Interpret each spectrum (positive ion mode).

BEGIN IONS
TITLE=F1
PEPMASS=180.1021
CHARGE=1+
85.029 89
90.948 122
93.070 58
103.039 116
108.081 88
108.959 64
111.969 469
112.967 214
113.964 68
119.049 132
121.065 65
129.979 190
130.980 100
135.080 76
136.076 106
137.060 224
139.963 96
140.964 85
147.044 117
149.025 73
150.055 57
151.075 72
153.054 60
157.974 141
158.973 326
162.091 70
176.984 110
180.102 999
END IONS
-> Tentative composition C10H14NO2+. Much of the strong signal is not assigned to this ion. Observed at 32 s.

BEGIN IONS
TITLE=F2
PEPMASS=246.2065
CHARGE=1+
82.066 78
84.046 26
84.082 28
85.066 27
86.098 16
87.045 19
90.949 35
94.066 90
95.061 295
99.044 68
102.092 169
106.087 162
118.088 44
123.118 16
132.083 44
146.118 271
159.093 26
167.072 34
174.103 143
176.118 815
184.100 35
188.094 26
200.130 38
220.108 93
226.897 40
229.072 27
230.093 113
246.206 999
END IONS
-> Small ions: 146.118 C7H16NO2+, 106.087 C4H12NO2+, 102.092 C5H12NO+. Observed at 33 s.

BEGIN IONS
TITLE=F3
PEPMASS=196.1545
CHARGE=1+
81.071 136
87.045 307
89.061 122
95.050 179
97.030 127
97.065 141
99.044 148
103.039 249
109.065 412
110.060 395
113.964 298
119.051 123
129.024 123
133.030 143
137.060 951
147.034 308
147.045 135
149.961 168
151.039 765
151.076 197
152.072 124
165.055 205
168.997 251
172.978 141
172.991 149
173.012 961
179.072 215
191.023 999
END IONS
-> Tentative composition C8H22NO4+. This spectrum alone may not be enough to confirm it. Much of the strong signal is not assigned to this ion. Observed at 33 s.

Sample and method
Instrument: Q Exactive
Study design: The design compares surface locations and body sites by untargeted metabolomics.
Run type: blank
Data set: MS Human habitat Group 3
Tags: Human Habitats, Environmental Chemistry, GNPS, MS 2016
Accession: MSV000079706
